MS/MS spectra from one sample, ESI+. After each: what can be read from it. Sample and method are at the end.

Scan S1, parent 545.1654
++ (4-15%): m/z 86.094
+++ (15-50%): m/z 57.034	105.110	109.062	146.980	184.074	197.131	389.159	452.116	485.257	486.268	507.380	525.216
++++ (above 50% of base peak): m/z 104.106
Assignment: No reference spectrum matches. No confident formula. By mass alone: 104.106 C5H14NO+, 57.034 C3H5O+. Commonly read as 104.106 (choline), though other structures fit. RT = 28.2 min

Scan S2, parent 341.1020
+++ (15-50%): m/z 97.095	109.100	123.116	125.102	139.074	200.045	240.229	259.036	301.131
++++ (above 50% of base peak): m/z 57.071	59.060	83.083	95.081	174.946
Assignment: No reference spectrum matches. No confident formula. By mass alone: 123.116 C9H15+, 59.060 C2H7N2+. RT = 27.0 min

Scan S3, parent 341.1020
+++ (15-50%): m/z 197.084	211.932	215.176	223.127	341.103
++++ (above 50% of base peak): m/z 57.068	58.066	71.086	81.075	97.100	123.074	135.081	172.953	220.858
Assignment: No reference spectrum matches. No confident formula. By mass alone: 71.086 C5H11+, 58.066 C3H8N+. RT = 27.6 min

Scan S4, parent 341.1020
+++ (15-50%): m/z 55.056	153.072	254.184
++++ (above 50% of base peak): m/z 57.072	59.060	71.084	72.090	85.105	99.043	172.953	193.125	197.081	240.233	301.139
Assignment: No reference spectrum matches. No confident formula. By mass alone: 71.084 C5H11+, 59.060 C2H7N2+. RT = 27.7 min

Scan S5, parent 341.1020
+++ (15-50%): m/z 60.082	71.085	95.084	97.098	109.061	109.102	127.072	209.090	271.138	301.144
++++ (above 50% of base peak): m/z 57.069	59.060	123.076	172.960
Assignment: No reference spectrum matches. No confident formula. By mass alone: 109.102 C8H13+, 71.085 C5H11+, 59.060 C2H7N2+, 57.069 C4H9+. RT = 27.3 min

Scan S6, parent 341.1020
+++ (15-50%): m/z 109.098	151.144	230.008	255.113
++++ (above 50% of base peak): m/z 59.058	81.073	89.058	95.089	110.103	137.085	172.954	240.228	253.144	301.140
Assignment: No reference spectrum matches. No confident formula. RT = 26.9 min

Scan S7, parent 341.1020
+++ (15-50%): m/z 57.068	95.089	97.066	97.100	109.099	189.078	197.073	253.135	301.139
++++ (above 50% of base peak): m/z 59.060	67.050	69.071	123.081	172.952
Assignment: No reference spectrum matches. No confident formula. By mass alone: 97.100 C7H13+, 59.060 C2H7N2+. RT = 27.8 min

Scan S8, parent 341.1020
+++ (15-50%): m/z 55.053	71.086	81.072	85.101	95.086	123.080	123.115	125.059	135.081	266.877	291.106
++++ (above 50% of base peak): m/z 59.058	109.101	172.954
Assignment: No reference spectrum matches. No confident formula. By mass alone: 135.081 C9H11O+, 109.101 C8H13+, 95.086 C7H11+, 85.101 C6H13+, 71.086 C5H11+, 55.053 C4H7+. RT = 27.1 min

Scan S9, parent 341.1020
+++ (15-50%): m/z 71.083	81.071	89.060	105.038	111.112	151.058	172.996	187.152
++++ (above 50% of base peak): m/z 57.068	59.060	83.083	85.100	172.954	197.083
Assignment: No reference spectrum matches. No confident formula. By mass alone: 89.060 C4H9O2+, 85.100 C6H13+, 59.060 C2H7N2+. Commonly read as 89.060 (polyethylene glycol unit), though other structures fit. RT = 27.7 min

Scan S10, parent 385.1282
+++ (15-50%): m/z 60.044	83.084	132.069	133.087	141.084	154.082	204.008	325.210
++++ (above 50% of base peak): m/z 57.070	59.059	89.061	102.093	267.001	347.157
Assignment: Best ion formula, uncertain: C21H21O7+. A better scan would help confirm this. Some main peaks are unassigned, so the spectrum may be mixed. RT = 27.8 min

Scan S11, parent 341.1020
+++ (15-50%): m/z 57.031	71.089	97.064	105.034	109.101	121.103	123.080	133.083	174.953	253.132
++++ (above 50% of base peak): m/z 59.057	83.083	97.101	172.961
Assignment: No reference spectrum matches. No confident formula. By mass alone: 123.080 C8H11O+, 109.101 C8H13+, 97.101 C7H13+. RT = 28.1 min

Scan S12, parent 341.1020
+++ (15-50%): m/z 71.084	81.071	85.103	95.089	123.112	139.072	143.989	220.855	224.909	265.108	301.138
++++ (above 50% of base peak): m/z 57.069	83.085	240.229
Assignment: Best ion formula, uncertain: C19H17O6+. Some main peaks are unassigned, so the spectrum may be mixed. RT = 27.9 min

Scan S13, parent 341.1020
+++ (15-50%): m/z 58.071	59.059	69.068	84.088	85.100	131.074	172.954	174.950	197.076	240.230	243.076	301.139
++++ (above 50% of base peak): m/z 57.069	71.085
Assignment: Best ion formula, uncertain: C19H17O6+. Some main peaks are unassigned, so the spectrum may be mixed. RT = 28.0 min

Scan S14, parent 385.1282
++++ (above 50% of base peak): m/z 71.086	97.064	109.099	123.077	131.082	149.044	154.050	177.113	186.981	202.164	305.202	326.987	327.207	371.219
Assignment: Best ion formula, uncertain: C21H21O7+. A better scan would help confirm this. Some main peaks are unassigned, so the spectrum may be mixed. RT = 27.6 min

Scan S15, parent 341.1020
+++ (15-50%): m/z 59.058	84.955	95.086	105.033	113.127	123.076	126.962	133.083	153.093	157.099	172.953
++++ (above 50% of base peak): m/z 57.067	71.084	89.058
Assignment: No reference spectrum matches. No confident formula. By mass alone: 95.086 C7H11+. RT = 27.2 min

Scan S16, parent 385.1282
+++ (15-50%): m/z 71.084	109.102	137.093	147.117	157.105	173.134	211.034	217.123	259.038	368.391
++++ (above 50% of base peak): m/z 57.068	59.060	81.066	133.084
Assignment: Best ion formula, uncertain: C21H21O7+. A better scan would help confirm this. Some main peaks are unassigned, so the spectrum may be mixed. RT = 27.4 min

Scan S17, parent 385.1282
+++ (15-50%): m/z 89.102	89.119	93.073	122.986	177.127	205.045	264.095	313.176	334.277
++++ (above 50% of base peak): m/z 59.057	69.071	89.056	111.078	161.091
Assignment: Best ion formula, uncertain: C21H21O7+. Some main peaks are unassigned, so the spectrum may be mixed. RT = 27.5 min

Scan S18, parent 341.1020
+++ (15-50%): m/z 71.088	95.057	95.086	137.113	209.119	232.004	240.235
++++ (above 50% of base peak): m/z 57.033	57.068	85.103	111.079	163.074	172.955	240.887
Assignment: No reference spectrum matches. No confident formula. By mass alone: 57.033 C3H5O+. RT = 28.1 min

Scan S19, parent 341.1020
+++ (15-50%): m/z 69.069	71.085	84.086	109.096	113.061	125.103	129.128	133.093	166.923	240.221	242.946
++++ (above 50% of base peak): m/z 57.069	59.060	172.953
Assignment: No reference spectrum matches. No confident formula. By mass alone: 71.085 C5H11+, 69.069 C5H9+, 59.060 C2H7N2+, 57.069 C4H9+. RT = 27.0 min

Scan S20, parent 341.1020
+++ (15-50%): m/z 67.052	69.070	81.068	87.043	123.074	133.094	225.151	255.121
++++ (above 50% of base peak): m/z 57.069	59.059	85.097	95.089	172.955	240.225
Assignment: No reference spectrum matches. No confident formula. By mass alone: 87.043 C4H7O2+, 69.070 C5H9+, 57.069 C4H9+. RT = 27.4 min

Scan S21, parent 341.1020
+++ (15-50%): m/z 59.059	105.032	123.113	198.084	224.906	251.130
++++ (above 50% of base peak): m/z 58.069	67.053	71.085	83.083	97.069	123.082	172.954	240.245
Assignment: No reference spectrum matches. No confident formula. By mass alone: 71.085 C5H11+, 59.059 C2H7N2+. RT = 27.5 min

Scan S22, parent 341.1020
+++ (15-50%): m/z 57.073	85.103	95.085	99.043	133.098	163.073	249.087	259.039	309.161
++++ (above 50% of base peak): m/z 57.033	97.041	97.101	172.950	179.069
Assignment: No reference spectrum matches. No confident formula. By mass alone: 97.101 C7H13+, 95.085 C7H11+, 57.033 C3H5O+. RT = 27.4 min

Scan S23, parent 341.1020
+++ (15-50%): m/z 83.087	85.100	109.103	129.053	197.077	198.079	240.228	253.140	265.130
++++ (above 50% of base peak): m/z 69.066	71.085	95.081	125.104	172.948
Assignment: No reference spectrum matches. No confident formula. By mass alone: 71.085 C5H11+. RT = 27.2 min

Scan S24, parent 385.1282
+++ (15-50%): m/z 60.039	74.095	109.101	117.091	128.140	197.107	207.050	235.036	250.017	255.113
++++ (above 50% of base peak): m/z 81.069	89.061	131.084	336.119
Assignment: Best ion formula, uncertain: C21H21O7+. Some main peaks are unassigned, so the spectrum may be mixed. RT = 27.6 min

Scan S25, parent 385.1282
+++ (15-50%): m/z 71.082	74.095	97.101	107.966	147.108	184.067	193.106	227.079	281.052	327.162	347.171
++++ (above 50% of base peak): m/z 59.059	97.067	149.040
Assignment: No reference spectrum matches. No confident formula. By mass alone: 97.101 C7H13+, 74.095 C4H12N+. RT = 28.2 min

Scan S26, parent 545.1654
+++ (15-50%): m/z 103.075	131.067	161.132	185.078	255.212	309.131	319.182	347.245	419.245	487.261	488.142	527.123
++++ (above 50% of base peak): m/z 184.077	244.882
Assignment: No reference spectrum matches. No confident formula. By mass alone: 161.132 C12H17+, 103.075 C5H11O2+. RT = 26.9 min

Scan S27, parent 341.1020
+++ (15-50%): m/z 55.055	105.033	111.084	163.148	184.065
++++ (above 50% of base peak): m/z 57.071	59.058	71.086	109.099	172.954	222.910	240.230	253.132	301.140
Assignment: Best ion formula, uncertain: C19H17O6+. Some main peaks are unassigned, so the spectrum may be mixed. RT = 27.5 min

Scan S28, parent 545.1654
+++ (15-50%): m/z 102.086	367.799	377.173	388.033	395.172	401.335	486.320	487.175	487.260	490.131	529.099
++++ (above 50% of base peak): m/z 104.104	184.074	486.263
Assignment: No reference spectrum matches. No confident formula. RT = 28.1 min

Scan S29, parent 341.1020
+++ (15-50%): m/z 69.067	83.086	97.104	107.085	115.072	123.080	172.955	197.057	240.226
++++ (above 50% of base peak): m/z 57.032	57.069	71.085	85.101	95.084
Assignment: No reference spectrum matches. No confident formula. By mass alone: 107.085 C8H11+, 85.101 C6H13+, 83.086 C6H11+, 71.085 C5H11+, 57.069 C4H9+, 57.032 C3H5O+. RT = 28.2 min

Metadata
Source: Homo sapiens
Instrument: 6520 Quadrupole Time-of-Flight LC/MS
Preparation in this study: Curcumin incubated with human liver microsomes in vitro; analysed by LC-QTOF MS on an Agilent 6520.
Study design: In vitro metabolism of curcumin by human liver microsomes, analysed by LC-MS to detect curcumin metabolites.
Material: human liver microsomes
Treatment: curcumin
Setting: in vitro incubation
Data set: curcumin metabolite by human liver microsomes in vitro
